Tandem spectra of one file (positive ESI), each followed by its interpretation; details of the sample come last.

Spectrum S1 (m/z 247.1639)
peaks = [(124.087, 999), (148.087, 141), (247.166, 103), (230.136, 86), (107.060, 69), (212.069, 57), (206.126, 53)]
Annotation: Best ion formula, uncertain: C12H19N6+. It comes off at 579 s.
Peak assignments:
247.166 C12H19N6+ precursor
148.087 C8H10N3+
124.087 C6H10N3+
107.060 C6H7N2+

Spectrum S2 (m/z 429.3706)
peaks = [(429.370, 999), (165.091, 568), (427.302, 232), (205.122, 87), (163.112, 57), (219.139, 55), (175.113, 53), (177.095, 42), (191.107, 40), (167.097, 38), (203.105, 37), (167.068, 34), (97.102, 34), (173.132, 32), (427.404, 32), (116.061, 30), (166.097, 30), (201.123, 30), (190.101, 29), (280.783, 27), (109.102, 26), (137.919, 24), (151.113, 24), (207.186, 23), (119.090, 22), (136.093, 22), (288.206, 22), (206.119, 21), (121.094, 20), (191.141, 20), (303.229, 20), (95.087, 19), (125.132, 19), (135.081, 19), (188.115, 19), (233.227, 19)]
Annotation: C29H49O2+; most likely C29H48O2 as [M+H]+. No structure assigned. It comes off at 585 s.
Structure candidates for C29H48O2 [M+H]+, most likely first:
Cc1c(C)c2c(c(C)c1O)CCC(C)(C=CCC(C)CCCC(C)CCCC(C)C)O2 (0.25)
Cc1c(C)c2c(c(C)c1O)CCC(C)(CCCC(C)CCCC(C)CCC1CC1C)O2 (0.04)
C=C(C)C(CCC(C)CCCC(C)C)CCC1(C)CCc2c(C)c(O)c(C)c(C)c2O1 (0.03)
none of these (0.68)
Peak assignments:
429.370 C29H49O2+ precursor
219.139 C14H19O2+
205.122 C13H17O2+
203.105 C13H15O2+
191.107 C12H15O2+
173.132 C13H17+
165.091 C10H13O2+
163.112 C11H15O+
97.102 C7H13+

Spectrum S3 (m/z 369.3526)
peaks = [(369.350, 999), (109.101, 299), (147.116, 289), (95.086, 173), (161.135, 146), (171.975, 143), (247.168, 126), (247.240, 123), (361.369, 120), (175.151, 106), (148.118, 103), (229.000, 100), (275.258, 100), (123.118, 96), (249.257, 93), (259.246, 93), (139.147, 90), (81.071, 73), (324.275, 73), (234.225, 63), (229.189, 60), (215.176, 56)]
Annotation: Composition C27H45+; not identified further. It comes off at 579 s.

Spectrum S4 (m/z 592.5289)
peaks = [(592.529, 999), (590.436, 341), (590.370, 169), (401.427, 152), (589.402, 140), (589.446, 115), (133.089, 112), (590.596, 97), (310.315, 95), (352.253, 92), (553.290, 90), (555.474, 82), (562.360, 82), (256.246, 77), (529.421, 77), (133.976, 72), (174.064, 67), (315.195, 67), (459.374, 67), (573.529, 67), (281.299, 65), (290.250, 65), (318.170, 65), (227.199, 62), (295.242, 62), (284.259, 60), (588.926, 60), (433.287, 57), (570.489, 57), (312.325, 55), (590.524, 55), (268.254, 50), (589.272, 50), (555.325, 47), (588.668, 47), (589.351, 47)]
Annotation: Best ion formula, uncertain: C37H70NO4+. This scan alone may not settle the call. It comes off at 582 s.

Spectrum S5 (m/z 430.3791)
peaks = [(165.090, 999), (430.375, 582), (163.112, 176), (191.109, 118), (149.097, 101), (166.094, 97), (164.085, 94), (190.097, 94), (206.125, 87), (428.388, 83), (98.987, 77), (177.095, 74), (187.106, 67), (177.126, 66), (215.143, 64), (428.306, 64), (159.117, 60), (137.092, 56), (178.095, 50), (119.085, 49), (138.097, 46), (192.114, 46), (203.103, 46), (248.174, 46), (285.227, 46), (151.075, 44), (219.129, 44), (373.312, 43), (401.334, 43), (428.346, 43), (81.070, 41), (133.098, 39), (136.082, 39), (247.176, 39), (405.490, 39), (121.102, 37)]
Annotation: Candidate ion formulas, none certain: C27H48N3O+ 0.12. Fragments with one fitting formula: 163.112 C11H15O+, 159.117 C12H15+. It comes off at 582 s.

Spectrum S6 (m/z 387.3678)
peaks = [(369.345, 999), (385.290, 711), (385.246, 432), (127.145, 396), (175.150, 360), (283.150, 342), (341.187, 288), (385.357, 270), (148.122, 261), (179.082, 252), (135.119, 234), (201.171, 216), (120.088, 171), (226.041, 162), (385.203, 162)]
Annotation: Best ion formula, uncertain: C24H51OS+. This scan alone may not settle the call. It comes off at 579 s.

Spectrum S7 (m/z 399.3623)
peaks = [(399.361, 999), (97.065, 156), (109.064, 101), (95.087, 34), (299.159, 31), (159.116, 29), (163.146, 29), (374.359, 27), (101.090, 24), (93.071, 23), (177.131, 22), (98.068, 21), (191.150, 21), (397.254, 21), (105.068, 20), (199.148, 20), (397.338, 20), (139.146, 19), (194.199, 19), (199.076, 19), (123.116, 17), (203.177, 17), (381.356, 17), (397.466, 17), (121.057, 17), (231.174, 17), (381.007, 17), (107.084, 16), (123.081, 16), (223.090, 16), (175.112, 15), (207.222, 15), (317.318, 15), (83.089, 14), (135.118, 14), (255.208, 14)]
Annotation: C28H47O+; most likely C28H46O as [M+H]+. No structure assigned. It comes off at 579 s.

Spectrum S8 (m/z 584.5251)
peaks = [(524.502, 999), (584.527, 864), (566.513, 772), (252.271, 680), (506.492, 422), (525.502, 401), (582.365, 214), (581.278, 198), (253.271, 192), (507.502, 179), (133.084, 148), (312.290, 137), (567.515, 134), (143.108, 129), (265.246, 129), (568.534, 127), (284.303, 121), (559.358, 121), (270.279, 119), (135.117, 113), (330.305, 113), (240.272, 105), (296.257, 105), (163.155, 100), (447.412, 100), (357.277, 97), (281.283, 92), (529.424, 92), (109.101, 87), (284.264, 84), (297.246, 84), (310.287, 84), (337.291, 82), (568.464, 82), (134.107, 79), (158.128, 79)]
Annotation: Best ion formula, uncertain: C35H70NO5+. It comes off at 579 s.

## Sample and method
Sample origin: Homo sapiens
Acquired on: maXis impact HD
Run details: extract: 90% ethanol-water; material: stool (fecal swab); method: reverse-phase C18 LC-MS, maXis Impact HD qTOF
Study: American Gut Phase 1 - Metabolomics
Tags: human, stool, fecal, metabolome
